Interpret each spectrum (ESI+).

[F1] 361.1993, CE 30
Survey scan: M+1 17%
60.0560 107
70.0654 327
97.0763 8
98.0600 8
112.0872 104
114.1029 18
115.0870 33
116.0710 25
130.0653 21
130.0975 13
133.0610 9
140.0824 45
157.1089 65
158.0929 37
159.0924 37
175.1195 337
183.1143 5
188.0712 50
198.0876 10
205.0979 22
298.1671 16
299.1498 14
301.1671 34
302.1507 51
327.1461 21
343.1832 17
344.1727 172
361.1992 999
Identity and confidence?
Tentatively N=C(N)NCCCC(N)C(=O)NC(Cc1c[nH]c2ccccc12)C(=O)O or a related isomer (C17H24N6O3, [M+H]+). (p = 0.55). It comes off at 8.8 min.
Peak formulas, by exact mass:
  361.1992 C17H25N6O3+ (precursor)
  344.1727 C17H22N5O3+ loss of NH3
  302.1507 C16H20N3O3+ loss of CH5N3
  301.1671 C16H21N4O2+ loss of CH4N2O
  298.1671 C16H20N5O+ loss of CH5NO2
  205.0979 C11H13N2O2+ loss of C6H12N4O
  188.0712 C11H10NO2+ loss of C6H15N5O
  175.1195 C6H15N4O2+ loss of C11H10N2O
  159.0924 C10H11N2+
  158.0929 C6H12N3O2+
  157.1089 C6H13N4O+
  140.0824 C6H10N3O+
  130.0653 C9H8N+
  116.0710 C5H10NO2+
  115.0870 C5H11N2O+
  114.1029 C5H12N3+
  112.0872 C5H10N3+
  70.0654 C4H8N+
Possible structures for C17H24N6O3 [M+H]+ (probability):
  N=C(N)NCCCC(N)C(=O)NC(Cc1c[nH]c2ccccc12)C(=O)O (0.55)
  NC(N)=NCCCC(N)C(=O)OC(=O)C(N)Cc1c[nH]c2ccccc12 (0.05)
  something else (0.40)

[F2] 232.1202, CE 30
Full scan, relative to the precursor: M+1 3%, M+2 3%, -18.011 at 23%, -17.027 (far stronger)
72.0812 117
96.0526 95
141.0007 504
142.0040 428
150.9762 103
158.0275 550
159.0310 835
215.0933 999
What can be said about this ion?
Losses from the precursor: NH3 to 215.0933. Low-mass fragments fit 72.0812 C4H10N+. It comes off at 8.8 min.

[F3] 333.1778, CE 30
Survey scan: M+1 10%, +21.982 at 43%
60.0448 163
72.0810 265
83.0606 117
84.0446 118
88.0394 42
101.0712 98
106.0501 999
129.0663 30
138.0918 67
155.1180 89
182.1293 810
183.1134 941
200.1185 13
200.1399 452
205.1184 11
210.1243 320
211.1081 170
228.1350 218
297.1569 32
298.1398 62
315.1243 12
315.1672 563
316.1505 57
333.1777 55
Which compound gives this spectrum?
Tentatively Gln-Val-Ser, CC(C)C(NC(=O)C(N)CCC(N)=O)C(=O)NC(CO)C(=O)O or a related isomer (C13H24N4O6, [M+H]+). (p = 0.54). It comes off at 8.8 min.
Peak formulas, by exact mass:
  333.1777 C13H25N4O6+ (precursor)
  316.1505 C13H22N3O6+ loss of NH3
  315.1672 C13H23N4O5+ loss of H2O
  298.1398 C13H20N3O5+ loss of H2O + NH3
  228.1350 C10H18N3O3+ loss of C3H7NO3
  211.1081 C10H15N2O3+ loss of C3H10N2O3
  210.1243 C10H16N3O2+ loss of C3H9NO4
  200.1399 C9H18N3O2+ loss of C4H7NO4
  183.1134 C9H15N2O2+ loss of C4H10N2O4
  182.1293 C9H16N3O+ loss of C4H9NO5
  155.1180 C8H15N2O+ loss of C5H10N2O5
  138.0918 C8H12NO+ loss of C5H13N3O5
  106.0501 C3H8NO3+
  101.0712 C4H9N2O+
  88.0394 C3H6NO2+
  84.0446 C4H6NO+
  83.0606 C4H7N2+
  72.0810 C4H10N+
  60.0448 C2H6NO+
Possible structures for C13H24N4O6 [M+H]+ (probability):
  Gln-Val-Ser, CC(C)C(NC(=O)C(N)CCC(N)=O)C(=O)NC(CO)C(=O)O (0.54)
  something else (0.46)

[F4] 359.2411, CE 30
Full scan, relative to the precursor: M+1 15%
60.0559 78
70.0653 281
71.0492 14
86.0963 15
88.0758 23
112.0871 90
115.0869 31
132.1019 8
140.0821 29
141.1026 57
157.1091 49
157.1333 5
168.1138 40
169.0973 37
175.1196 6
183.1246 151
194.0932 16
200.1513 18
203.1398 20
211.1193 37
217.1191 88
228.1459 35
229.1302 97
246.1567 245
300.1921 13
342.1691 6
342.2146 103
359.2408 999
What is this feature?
Ion C15H31N6O4+, likely [M+H]+ of C15H30N6O4; structure open. (p = 0.99). It comes off at 8.8 min.
Peak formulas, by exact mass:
  359.2408 C15H31N6O4+ (precursor)
  342.2146 C15H28N5O4+ loss of NH3
  300.1921 C14H26N3O4+ loss of CH5N3
  246.1567 C9H20N5O3+ loss of C6H11NO
  229.1302 C9H17N4O3+ loss of C6H14N2O
  228.1459 C9H18N5O2+ loss of C6H13NO2
  217.1191 C9H17N2O4+ loss of C6H14N4
  211.1193 C9H15N4O2+ loss of C6H16N2O2
  203.1398 C9H19N2O3+ loss of C6H12N4O
  200.1513 C8H18N5O+ loss of C7H13NO3
  194.0932 C9H12N3O2+ loss of C6H19N3O2
  183.1246 C8H15N4O+ loss of C7H16N2O3
  169.0973 C8H13N2O2+ loss of C7H18N4O2
  168.1138 C8H14N3O+ loss of C7H17N3O3
  157.1091 C6H13N4O+
  141.1026 C7H13N2O+
  140.0821 C6H10N3O+
  115.0869 C5H11N2O+
  112.0871 C5H10N3+
  88.0758 C4H10NO+
  86.0963 C5H12N+
  71.0492 C4H7O+
  70.0653 C4H8N+
Possible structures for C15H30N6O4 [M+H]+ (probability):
  Arg-Ala-Ile, CCC(C)C(NC(=O)C(C)NC(=O)C(N)CCCN=C(N)N)C(=O)O (0.06)
  Arg-Ala-Leu, CC(C)CC(NC(=O)C(C)NC(=O)C(N)CCCN=C(N)N)C(=O)O (0.04)
  something else (0.90)

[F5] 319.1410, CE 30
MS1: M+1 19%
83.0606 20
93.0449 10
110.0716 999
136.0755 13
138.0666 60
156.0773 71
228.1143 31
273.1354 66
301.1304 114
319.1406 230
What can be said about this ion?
Tentatively histidyltyrosine, NC(Cc1cnc[nH]1)C(=O)NC(Cc1ccc(O)cc1)C(=O)O or a related isomer (C15H18N4O4, [M+H]+). Likely class: Carboxylic acids and derivatives. (p = 0.52). It comes off at 8.9 min.
Peak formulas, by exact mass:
  319.1406 C15H19N4O4+ (precursor)
  301.1304 C15H17N4O3+ loss of H2O
  273.1354 C14H17N4O2+ loss of CH2O2
  156.0773 C6H10N3O2+ loss of C9H9NO2
  138.0666 C6H8N3O+ loss of C9H11NO3
  110.0716 C5H8N3+
Possible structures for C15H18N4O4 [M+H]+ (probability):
  histidyltyrosine, NC(Cc1cnc[nH]1)C(=O)NC(Cc1ccc(O)cc1)C(=O)O (0.35)
  something else (0.65)

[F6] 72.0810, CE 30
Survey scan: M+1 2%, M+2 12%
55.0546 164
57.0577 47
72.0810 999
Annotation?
The ion is C4H10N+. Possibly formed in the source. (p = 1.00). It comes off at 8.9 min.
Peak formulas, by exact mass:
  72.0810 C4H10N+ (precursor)
  55.0546 C4H7+ loss of NH3

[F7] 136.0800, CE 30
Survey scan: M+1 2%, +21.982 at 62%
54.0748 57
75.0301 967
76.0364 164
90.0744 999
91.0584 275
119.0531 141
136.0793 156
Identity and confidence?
Losses from the precursor: NH3 to 119.0531, CH3NO to 91.0584, CH2O2 to 90.0744. It comes off at 8.9 min.

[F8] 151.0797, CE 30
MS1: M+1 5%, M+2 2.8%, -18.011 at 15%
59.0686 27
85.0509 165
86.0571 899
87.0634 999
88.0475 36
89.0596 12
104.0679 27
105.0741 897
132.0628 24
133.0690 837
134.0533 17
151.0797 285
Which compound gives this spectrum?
Losses from the precursor: H2O to 133.0690, CH2O2 to 105.0741, CH2O2 + H2O to 87.0634. It comes off at 8.9 min.

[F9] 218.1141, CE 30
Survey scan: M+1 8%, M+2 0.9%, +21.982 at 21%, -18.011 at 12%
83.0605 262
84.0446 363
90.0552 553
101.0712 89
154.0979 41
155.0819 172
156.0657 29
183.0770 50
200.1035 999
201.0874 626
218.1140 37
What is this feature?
Tentatively H-Gln-Ala-OH, CC(NC(=O)C(N)CCC(N)=O)C(=O)O or a related isomer (C8H15N3O4, [M+H]+). (p = 0.53). It comes off at 8.9 min.
Peak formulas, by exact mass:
  218.1140 C8H16N3O4+ (precursor)
  201.0874 C8H13N2O4+ loss of NH3
  200.1035 C8H14N3O3+ loss of H2O
  183.0770 C8H11N2O3+ loss of H2O + NH3
  155.0819 C7H11N2O2+ loss of CH5NO2
  154.0979 C7H12N3O+ loss of CH2O2 + H2O
  101.0712 C4H9N2O+ loss of C4H7NO3
  90.0552 C3H8NO2+ loss of C5H8N2O2
  84.0446 C4H6NO+ loss of C4H10N2O3
  83.0605 C4H7N2+ loss of C4H9NO4
Possible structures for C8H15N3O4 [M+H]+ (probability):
  H-Gln-Ala-OH, CC(NC(=O)C(N)CCC(N)=O)C(=O)O (0.53)
  something else (0.47)

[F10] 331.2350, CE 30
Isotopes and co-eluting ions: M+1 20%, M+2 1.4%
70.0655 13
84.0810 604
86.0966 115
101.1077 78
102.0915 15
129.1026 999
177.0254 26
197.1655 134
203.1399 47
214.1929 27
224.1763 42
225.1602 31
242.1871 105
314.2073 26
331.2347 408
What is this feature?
Tentatively Lys-Ala-Leu, CC(C)CC(NC(=O)C(C)NC(=O)C(N)CCCCN)C(=O)O or a related isomer (C15H30N4O4, [M+H]+). Likely class: Polypeptides. (p = 0.52). It comes off at 8.9 min.
Peak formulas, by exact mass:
  331.2347 C15H31N4O4+ (precursor)
  242.1871 C12H24N3O2+ loss of C3H7NO2
  224.1763 C12H22N3O+ loss of C3H9NO3
  203.1399 C9H19N2O3+ loss of C6H12N2O
  197.1655 C11H21N2O+ loss of C4H10N2O3
  129.1026 C6H13N2O+
  101.1077 C5H13N2+
  86.0966 C5H12N+
  84.0810 C5H10N+
Possible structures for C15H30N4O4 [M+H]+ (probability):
  Lys-Ala-Ile, CCC(C)C(NC(=O)C(C)NC(=O)C(N)CCCCN)C(=O)O (0.30)
  Lys-Ala-Leu, CC(C)CC(NC(=O)C(C)NC(=O)C(N)CCCCN)C(=O)O (0.12)
  Lys-Ile-Ala, CCC(C)C(NC(=O)C(N)CCCCN)C(=O)NC(C)C(=O)O (0.05)
  something else (0.53)

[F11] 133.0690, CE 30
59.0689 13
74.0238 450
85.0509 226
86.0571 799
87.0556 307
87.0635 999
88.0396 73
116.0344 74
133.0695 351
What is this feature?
Losses from the precursor: CH2O2 to 87.0635. The spectrum may be mixed. It comes off at 8.9 min.

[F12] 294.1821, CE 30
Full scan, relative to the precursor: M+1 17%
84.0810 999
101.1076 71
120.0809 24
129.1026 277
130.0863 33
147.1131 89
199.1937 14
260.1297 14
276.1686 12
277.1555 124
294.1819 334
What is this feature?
Tentatively Lysylphenylalanine, NCCCCC(N)C(=O)NC(Cc1ccccc1)C(=O)O or a related isomer (C15H23N3O3, [M+H]+). (p = 0.59). It comes off at 8.9 min.
Peak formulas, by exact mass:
  294.1819 C15H24N3O3+ (precursor)
  277.1555 C15H21N2O3+ loss of NH3
  147.1131 C6H15N2O2+ loss of C9H9NO
  129.1026 C6H13N2O+ loss of C9H11NO2
  101.1076 C5H13N2+ loss of C10H11NO3
  84.0810 C5H10N+
Possible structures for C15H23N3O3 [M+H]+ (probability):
  Lysylphenylalanine, NCCCCC(N)C(=O)NC(Cc1ccccc1)C(=O)O (0.59)
  phenylalanyllysine, NCCCCC(NC(=O)C(N)Cc1ccccc1)C(=O)O (0.06)
  something else (0.35)

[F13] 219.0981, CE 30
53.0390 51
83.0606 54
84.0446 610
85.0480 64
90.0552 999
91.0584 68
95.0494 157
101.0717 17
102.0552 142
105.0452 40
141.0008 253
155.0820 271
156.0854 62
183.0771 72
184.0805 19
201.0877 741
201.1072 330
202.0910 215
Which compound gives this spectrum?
Likely r-glutamyl alanine, CC(NC(=O)C(N)CCC(=O)O)C(=O)O or a close isomer (C8H14N2O5, [M+H]+). (p = 0.73) The spectrum may be mixed. It comes off at 8.9 min.
Peak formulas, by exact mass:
  201.0877 C8H13N2O4+ loss of H2O
  183.0771 C8H11N2O3+ loss of 2 H2O
  155.0820 C7H11N2O2+ loss of CH2O2 + H2O
  102.0552 C4H8NO2+ loss of C4H7NO3
  95.0494 C6H7O+ loss of C2H8N2O4
  90.0552 C3H8NO2+ loss of C5H7NO3
  84.0446 C4H6NO+ loss of C4H9NO4
  83.0606 C4H7N2+ loss of C4H8O5
  53.0390 C4H5+ loss of C4H10N2O5
Possible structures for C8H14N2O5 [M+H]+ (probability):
  r-glutamyl alanine, CC(NC(=O)C(N)CCC(=O)O)C(=O)O (0.73)
  something else (0.27)

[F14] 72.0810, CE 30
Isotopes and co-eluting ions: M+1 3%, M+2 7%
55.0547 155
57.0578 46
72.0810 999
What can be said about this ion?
The ion is C4H10N+. Possibly formed in the source. (p = 1.00). It comes off at 8.9 min.
Peak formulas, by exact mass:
  72.0810 C4H10N+ (precursor)
  55.0547 C4H7+ loss of NH3

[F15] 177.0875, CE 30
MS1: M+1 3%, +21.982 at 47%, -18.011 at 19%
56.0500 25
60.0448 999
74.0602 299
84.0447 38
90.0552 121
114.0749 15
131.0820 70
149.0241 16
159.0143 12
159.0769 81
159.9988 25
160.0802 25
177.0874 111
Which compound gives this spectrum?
Tentatively H-ser-ala-oh, CC(NC(=O)C(N)CO)C(=O)O or a related isomer (C6H12N2O4, [M+H]+). (p = 0.60). It comes off at 8.9 min.
Peak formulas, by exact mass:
  177.0874 C6H13N2O4+ (precursor)
  159.0769 C6H11N2O3+ loss of H2O
  131.0820 C5H11N2O2+ loss of CH2O2
  90.0552 C3H8NO2+ loss of C3H5NO2
  74.0602 C3H8NO+ loss of C3H5NO3
  60.0448 C2H6NO+ loss of C4H7NO3
Possible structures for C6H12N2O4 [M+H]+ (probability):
  H-ser-ala-oh, CC(NC(=O)C(N)CO)C(=O)O (0.60)
  something else (0.40)

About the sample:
Species: Homo sapiens
Acquired on: Thermo Q Exactive Plus Orbitrap
Method: HILIC, positive mode
Material: jejunum lumen supernatant
Time: time point 3
This injection: factor: Time point 3
Project: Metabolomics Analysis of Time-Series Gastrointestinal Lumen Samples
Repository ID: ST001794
